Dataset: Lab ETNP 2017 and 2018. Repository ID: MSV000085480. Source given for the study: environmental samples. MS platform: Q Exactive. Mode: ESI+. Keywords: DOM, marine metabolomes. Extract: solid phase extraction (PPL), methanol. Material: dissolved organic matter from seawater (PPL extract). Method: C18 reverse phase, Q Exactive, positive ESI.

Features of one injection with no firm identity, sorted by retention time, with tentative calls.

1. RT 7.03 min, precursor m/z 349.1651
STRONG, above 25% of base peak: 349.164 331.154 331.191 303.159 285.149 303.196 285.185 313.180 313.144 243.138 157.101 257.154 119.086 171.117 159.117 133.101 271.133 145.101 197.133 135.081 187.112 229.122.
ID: C19H25O6+; most likely C19H24O6 as [M+H]+. No structure assigned. Estimated probability 0.87.
Peaks: 119.086 = C9H11+ | 135.081 = C9H11O+ | 157.101 = C12H13+ | 159.117 = C12H15+ | 171.117 = C13H15+ | 187.112 = C13H15O+ | 197.133 = C15H17+ | 229.122 = C15H17O2+ | 243.138 = C16H19O2+ | 257.154 = C17H21O2+ | 271.133 = C17H19O3+ | 285.149 = C18H21O3+ | 303.159 = C18H23O4+ | 313.144 = C19H21O4+ | 331.154 = C19H23O5+ | 349.164 = C19H25O6+ precursor

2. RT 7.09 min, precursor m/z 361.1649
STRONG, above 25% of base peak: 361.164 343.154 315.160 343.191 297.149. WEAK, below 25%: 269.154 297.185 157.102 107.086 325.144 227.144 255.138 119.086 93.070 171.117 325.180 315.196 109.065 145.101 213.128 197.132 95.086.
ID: C20H25O6+; most likely C20H24O6 as [M+H]+. No structure assigned. Estimated probability 0.85.
Peaks: 93.070 = C7H9+ | 95.086 = C7H11+ | 107.086 = C8H11+ | 109.065 = C7H9O+ | 119.086 = C9H11+ | 157.102 = C12H13+ | 171.117 = C13H15+ | 197.132 = C15H17+ | 213.128 = C15H17O+ | 227.144 = C16H19O+ | 255.138 = C17H19O2+ | 269.154 = C18H21O2+ | 297.149 = C19H21O3+ | 315.160 = C19H23O4+ | 325.144 = C20H21O4+ | 343.154 = C20H23O5+ | 361.164 = C20H25O6+ precursor

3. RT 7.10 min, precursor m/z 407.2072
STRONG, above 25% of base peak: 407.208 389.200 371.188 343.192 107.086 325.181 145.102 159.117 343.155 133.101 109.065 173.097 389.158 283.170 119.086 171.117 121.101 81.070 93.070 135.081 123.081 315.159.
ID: C22H31O7+; most likely C22H30O7 as [M+H]+. No structure assigned. This scan alone may not settle the call. Estimated probability 0.83.
Peaks: 81.070 = C6H9+ | 93.070 = C7H9+ | 107.086 = C8H11+ | 109.065 = C7H9O+ | 119.086 = C9H11+ | 121.101 = C9H13+ | 123.081 = C8H11O+ | 135.081 = C9H11O+ | 159.117 = C12H15+ | 171.117 = C13H15+ | 173.097 = C12H13O+ | 283.170 = C19H23O2+ | 315.159 = C19H23O4+ | 325.181 = C21H25O3+ | 343.155 = C20H23O5+ | 343.192 = C21H27O4+ | 407.208 = C22H31O7+ precursor
